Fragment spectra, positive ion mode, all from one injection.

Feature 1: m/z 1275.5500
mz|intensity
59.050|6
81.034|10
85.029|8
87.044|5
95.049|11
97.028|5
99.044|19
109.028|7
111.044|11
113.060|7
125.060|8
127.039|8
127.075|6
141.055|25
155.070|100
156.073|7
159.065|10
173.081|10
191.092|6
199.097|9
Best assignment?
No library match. Formula: undetermined. Fragments with one fitting formula: 155.070 C8H11O3+, 141.055 C7H9O3+, 127.075 C7H11O2+, 127.039 C6H7O3+, 125.060 C7H9O2+, 113.060 C6H9O2+, 111.044 C6H7O2+, 109.028 C6H5O2+, 99.044 C5H7O2+, 95.049 C6H7O+, 85.029 C4H5O2+, 81.034 C5H5O+, 59.050 C3H7O+. RT = 5.0 min

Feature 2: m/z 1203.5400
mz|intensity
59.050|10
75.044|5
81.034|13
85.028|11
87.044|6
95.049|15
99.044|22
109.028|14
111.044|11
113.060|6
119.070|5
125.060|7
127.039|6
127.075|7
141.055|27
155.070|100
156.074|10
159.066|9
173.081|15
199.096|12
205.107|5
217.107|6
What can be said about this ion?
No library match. Formula: undetermined. Fragments with one fitting formula: 155.070 C8H11O3+, 141.055 C7H9O3+, 127.039 C6H7O3+, 125.060 C7H9O2+, 119.070 C5H11O3+, 113.060 C6H9O2+, 111.044 C6H7O2+, 99.044 C5H7O2+, 95.049 C6H7O+, 87.044 C4H7O2+, 85.028 C4H5O2+, 81.034 C5H5O+, 75.044 C3H7O2+, 59.050 C3H7O+. RT = 5.0 min

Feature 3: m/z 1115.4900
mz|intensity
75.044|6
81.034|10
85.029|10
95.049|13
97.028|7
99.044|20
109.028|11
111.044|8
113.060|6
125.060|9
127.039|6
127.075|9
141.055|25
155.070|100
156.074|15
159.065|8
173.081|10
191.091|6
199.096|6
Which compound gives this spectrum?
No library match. Formula: undetermined. Fragments with one fitting formula: 155.070 C8H11O3+, 141.055 C7H9O3+, 127.075 C7H11O2+, 127.039 C6H7O3+, 125.060 C7H9O2+, 113.060 C6H9O2+, 111.044 C6H7O2+, 99.044 C5H7O2+, 97.028 C5H5O2+, 95.049 C6H7O+, 85.029 C4H5O2+, 81.034 C5H5O+, 75.044 C3H7O2+. RT = 5.1 min

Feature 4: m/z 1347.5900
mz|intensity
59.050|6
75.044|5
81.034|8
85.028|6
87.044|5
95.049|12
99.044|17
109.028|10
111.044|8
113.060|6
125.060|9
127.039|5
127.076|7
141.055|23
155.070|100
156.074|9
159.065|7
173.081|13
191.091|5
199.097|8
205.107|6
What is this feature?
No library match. Formula: undetermined. Fragments with one fitting formula: 155.070 C8H11O3+, 141.055 C7H9O3+, 127.076 C7H11O2+, 127.039 C6H7O3+, 125.060 C7H9O2+, 113.060 C6H9O2+, 111.044 C6H7O2+, 109.028 C6H5O2+, 99.044 C5H7O2+, 95.049 C6H7O+, 85.028 C4H5O2+, 81.034 C5H5O+, 75.044 C3H7O2+, 59.050 C3H7O+. RT = 5.1 min

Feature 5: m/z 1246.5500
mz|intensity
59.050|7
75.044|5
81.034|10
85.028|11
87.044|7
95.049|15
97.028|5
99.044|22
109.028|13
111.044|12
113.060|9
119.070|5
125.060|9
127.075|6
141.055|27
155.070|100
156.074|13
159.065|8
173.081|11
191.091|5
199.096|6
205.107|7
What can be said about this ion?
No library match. Formula: undetermined. Fragments with one fitting formula: 155.070 C8H11O3+, 141.055 C7H9O3+, 127.075 C7H11O2+, 125.060 C7H9O2+, 113.060 C6H9O2+, 111.044 C6H7O2+, 109.028 C6H5O2+, 99.044 C5H7O2+, 97.028 C5H5O2+, 95.049 C6H7O+, 87.044 C4H7O2+, 85.028 C4H5O2+, 81.034 C5H5O+, 59.050 C3H7O+. RT = 5.1 min

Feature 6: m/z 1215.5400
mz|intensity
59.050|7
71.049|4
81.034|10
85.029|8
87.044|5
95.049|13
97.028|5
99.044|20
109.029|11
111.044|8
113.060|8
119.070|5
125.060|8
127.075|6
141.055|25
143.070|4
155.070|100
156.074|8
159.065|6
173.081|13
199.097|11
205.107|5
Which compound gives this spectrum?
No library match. Formula: undetermined. Fragments with one fitting formula: 155.070 C8H11O3+, 141.055 C7H9O3+, 125.060 C7H9O2+, 113.060 C6H9O2+, 109.029 C6H5O2+, 99.044 C5H7O2+, 95.049 C6H7O+, 85.029 C4H5O2+, 81.034 C5H5O+, 59.050 C3H7O+. RT = 5.1 min

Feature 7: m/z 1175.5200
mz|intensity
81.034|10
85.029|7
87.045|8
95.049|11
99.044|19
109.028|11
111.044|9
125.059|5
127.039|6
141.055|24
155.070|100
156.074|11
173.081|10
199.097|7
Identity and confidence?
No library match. Formula: undetermined. Fragments with one fitting formula: 155.070 C8H11O3+, 141.055 C7H9O3+, 127.039 C6H7O3+, 111.044 C6H7O2+, 109.028 C6H5O2+, 99.044 C5H7O2+, 87.045 C4H7O2+, 85.029 C4H5O2+, 81.034 C5H5O+. RT = 5.1 min

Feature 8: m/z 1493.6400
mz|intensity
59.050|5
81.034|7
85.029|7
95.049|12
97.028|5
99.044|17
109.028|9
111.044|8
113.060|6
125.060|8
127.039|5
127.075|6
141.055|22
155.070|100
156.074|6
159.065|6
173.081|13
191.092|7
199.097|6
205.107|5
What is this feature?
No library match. Formula: undetermined. Fragments with one fitting formula: 155.070 C8H11O3+, 141.055 C7H9O3+, 127.039 C6H7O3+, 125.060 C7H9O2+, 111.044 C6H7O2+, 109.028 C6H5O2+, 99.044 C5H7O2+, 95.049 C6H7O+, 85.029 C4H5O2+, 81.034 C5H5O+, 59.050 C3H7O+. RT = 5.1 min

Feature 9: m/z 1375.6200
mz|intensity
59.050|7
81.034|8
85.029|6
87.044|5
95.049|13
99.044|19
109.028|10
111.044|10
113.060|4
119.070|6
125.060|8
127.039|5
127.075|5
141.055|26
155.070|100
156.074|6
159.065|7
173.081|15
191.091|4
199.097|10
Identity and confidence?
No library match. Formula: undetermined. Fragments with one fitting formula: 155.070 C8H11O3+, 141.055 C7H9O3+, 127.075 C7H11O2+, 127.039 C6H7O3+, 125.060 C7H9O2+, 119.070 C5H11O3+, 111.044 C6H7O2+, 109.028 C6H5O2+, 99.044 C5H7O2+, 95.049 C6H7O+, 85.029 C4H5O2+, 81.034 C5H5O+, 59.050 C3H7O+. RT = 5.1 min

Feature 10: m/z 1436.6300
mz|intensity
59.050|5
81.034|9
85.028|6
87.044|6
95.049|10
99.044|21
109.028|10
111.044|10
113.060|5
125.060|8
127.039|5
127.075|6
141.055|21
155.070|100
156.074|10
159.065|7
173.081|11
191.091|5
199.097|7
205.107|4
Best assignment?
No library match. Formula: undetermined. Fragments with one fitting formula: 155.070 C8H11O3+, 141.055 C7H9O3+, 127.075 C7H11O2+, 127.039 C6H7O3+, 125.060 C7H9O2+, 113.060 C6H9O2+, 111.044 C6H7O2+, 109.028 C6H5O2+, 99.044 C5H7O2+, 95.049 C6H7O+, 87.044 C4H7O2+, 85.028 C4H5O2+, 81.034 C5H5O+, 59.050 C3H7O+. RT = 5.1 min

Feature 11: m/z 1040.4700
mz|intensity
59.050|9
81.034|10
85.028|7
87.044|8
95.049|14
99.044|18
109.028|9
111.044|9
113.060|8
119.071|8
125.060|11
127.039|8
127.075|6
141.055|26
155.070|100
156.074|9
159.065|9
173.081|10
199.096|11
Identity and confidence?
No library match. Formula: undetermined. Fragments with one fitting formula: 155.070 C8H11O3+, 141.055 C7H9O3+, 127.075 C7H11O2+, 127.039 C6H7O3+, 125.060 C7H9O2+, 119.071 C5H11O3+, 113.060 C6H9O2+, 111.044 C6H7O2+, 109.028 C6H5O2+, 99.044 C5H7O2+, 95.049 C6H7O+, 87.044 C4H7O2+, 85.028 C4H5O2+, 81.034 C5H5O+, 59.050 C3H7O+. RT = 5.1 min

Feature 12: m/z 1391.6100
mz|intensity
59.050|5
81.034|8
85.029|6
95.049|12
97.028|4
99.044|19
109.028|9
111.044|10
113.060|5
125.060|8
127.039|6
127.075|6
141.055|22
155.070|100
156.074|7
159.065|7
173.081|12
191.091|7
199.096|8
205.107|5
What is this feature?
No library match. Formula: undetermined. Fragments with one fitting formula: 155.070 C8H11O3+, 141.055 C7H9O3+, 127.075 C7H11O2+, 127.039 C6H7O3+, 125.060 C7H9O2+, 113.060 C6H9O2+, 111.044 C6H7O2+, 109.028 C6H5O2+, 99.044 C5H7O2+, 95.049 C6H7O+, 85.029 C4H5O2+, 81.034 C5H5O+, 59.050 C3H7O+. RT = 5.2 min

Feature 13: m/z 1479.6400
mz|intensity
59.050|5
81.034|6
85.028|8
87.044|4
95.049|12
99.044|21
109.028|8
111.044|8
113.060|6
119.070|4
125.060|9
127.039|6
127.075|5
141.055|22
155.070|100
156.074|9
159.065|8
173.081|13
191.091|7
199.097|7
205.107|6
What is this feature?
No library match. Formula: undetermined. Fragments with one fitting formula: 155.070 C8H11O3+, 141.055 C7H9O3+, 127.039 C6H7O3+, 125.060 C7H9O2+, 111.044 C6H7O2+, 109.028 C6H5O2+, 99.044 C5H7O2+, 95.049 C6H7O+, 85.028 C4H5O2+, 81.034 C5H5O+. RT = 5.2 min

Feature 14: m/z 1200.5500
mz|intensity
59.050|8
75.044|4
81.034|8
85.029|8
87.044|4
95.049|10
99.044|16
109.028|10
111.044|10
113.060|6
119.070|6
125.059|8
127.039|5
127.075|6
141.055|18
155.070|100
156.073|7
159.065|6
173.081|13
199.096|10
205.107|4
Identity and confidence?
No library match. Formula: undetermined. Fragments with one fitting formula: 155.070 C8H11O3+, 141.055 C7H9O3+, 127.075 C7H11O2+, 127.039 C6H7O3+, 119.070 C5H11O3+, 113.060 C6H9O2+, 111.044 C6H7O2+, 109.028 C6H5O2+, 99.044 C5H7O2+, 95.049 C6H7O+, 85.029 C4H5O2+, 81.034 C5H5O+, 59.050 C3H7O+. RT = 5.2 min

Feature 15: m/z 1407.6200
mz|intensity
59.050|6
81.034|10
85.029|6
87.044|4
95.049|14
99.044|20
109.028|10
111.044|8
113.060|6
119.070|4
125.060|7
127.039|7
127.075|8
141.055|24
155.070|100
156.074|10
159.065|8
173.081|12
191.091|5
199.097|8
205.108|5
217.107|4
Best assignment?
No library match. Formula: undetermined. Fragments with one fitting formula: 155.070 C8H11O3+, 141.055 C7H9O3+, 127.075 C7H11O2+, 127.039 C6H7O3+, 125.060 C7H9O2+, 113.060 C6H9O2+, 111.044 C6H7O2+, 109.028 C6H5O2+, 99.044 C5H7O2+, 95.049 C6H7O+, 85.029 C4H5O2+, 81.034 C5H5O+, 59.050 C3H7O+. RT = 5.2 min

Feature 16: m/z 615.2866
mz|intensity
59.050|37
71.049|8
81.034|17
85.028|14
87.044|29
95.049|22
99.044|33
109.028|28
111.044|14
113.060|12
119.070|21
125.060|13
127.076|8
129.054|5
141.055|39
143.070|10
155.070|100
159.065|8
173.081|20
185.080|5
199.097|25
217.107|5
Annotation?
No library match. Formula: undetermined. Fragments with one fitting formula: 155.070 C8H11O3+, 143.070 C7H11O3+, 141.055 C7H9O3+, 127.076 C7H11O2+, 125.060 C7H9O2+, 119.070 C5H11O3+, 113.060 C6H9O2+, 109.028 C6H5O2+, 99.044 C5H7O2+, 95.049 C6H7O+, 87.044 C4H7O2+, 85.028 C4H5O2+, 81.034 C5H5O+, 71.049 C4H7O+, 59.050 C3H7O+. RT = 5.2 min

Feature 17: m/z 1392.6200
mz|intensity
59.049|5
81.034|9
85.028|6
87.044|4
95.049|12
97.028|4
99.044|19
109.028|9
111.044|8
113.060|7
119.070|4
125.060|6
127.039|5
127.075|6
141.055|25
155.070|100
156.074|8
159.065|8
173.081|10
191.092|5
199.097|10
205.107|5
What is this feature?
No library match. Formula: undetermined. Fragments with one fitting formula: 155.070 C8H11O3+, 141.055 C7H9O3+, 127.075 C7H11O2+, 125.060 C7H9O2+, 113.060 C6H9O2+, 111.044 C6H7O2+, 109.028 C6H5O2+, 99.044 C5H7O2+, 95.049 C6H7O+, 85.028 C4H5O2+, 81.034 C5H5O+, 59.049 C3H7O+. RT = 5.3 min

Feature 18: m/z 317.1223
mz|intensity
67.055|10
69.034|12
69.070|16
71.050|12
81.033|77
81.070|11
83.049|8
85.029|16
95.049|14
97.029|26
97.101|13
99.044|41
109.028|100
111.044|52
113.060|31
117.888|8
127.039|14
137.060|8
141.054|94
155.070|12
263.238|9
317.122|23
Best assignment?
Ion formula probably C14H21O8+. Estimated probability 0.81. RT = 5.3 min.
Peaks: 317.122: C14H21O8+ precursor | 155.070: C8H11O3+ | 141.054: C7H9O3+ | 137.060: C8H9O2+ | 127.039: C6H7O3+ | 113.060: C6H9O2+ | 111.044: C6H7O2+ | 109.028: C6H5O2+ | 99.044: C5H7O2+ | 97.101: C7H13+ | 97.029: C5H5O2+ | 95.049: C6H7O+ | 85.029: C4H5O2+ | 83.049: C5H7O+ | 81.070: C6H9+ | 81.033: C5H5O+ | 71.050: C4H7O+ | 69.070: C5H9+ | 69.034: C4H5O+ | 67.055: C5H7+

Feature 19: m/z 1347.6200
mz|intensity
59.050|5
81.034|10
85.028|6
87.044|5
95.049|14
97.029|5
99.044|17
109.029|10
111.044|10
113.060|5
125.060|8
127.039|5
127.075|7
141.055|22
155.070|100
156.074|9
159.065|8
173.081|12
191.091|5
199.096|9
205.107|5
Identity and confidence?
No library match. Formula: undetermined. Fragments with one fitting formula: 155.070 C8H11O3+, 141.055 C7H9O3+, 127.075 C7H11O2+, 127.039 C6H7O3+, 125.060 C7H9O2+, 113.060 C6H9O2+, 111.044 C6H7O2+, 109.029 C6H5O2+, 99.044 C5H7O2+, 97.029 C5H5O2+, 95.049 C6H7O+, 85.028 C4H5O2+, 81.034 C5H5O+, 59.050 C3H7O+. RT = 5.3 min

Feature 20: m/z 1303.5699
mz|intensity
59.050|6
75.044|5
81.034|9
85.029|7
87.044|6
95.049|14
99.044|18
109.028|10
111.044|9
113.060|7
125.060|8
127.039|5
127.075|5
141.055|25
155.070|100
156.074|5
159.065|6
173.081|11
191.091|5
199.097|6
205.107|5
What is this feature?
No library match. Formula: undetermined. Fragments with one fitting formula: 155.070 C8H11O3+, 141.055 C7H9O3+, 125.060 C7H9O2+, 113.060 C6H9O2+, 111.044 C6H7O2+, 109.028 C6H5O2+, 99.044 C5H7O2+, 95.049 C6H7O+, 87.044 C4H7O2+, 85.029 C4H5O2+, 81.034 C5H5O+, 59.050 C3H7O+. RT = 5.4 min

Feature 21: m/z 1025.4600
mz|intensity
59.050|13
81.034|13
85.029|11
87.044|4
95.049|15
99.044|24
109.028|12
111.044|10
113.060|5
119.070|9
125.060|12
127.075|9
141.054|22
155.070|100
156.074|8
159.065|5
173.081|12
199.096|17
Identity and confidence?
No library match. Formula: undetermined. Fragments with one fitting formula: 155.070 C8H11O3+, 127.075 C7H11O2+, 125.060 C7H9O2+, 119.070 C5H11O3+, 111.044 C6H7O2+, 109.028 C6H5O2+, 99.044 C5H7O2+, 95.049 C6H7O+, 85.029 C4H5O2+, 81.034 C5H5O+, 59.050 C3H7O+. RT = 5.4 min

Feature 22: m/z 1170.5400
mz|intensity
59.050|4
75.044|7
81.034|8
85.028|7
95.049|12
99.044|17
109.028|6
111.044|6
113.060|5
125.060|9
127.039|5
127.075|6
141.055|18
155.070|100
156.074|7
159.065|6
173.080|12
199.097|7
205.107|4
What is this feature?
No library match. Formula: undetermined. Fragments with one fitting formula: 155.070 C8H11O3+, 141.055 C7H9O3+, 127.075 C7H11O2+, 127.039 C6H7O3+, 125.060 C7H9O2+, 113.060 C6H9O2+, 111.044 C6H7O2+, 109.028 C6H5O2+, 99.044 C5H7O2+, 95.049 C6H7O+, 85.028 C4H5O2+, 81.034 C5H5O+, 75.044 C3H7O2+. RT = 5.4 min

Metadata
Organism: Homo sapiens
Acquired on: Q Exactive
Preparation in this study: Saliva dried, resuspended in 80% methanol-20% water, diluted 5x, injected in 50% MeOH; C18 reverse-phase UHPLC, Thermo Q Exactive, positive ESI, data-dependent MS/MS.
Extract: 80% methanol
Time: 16:00 h
Material: saliva
Title: SEED - Saliva Dataset
Accession: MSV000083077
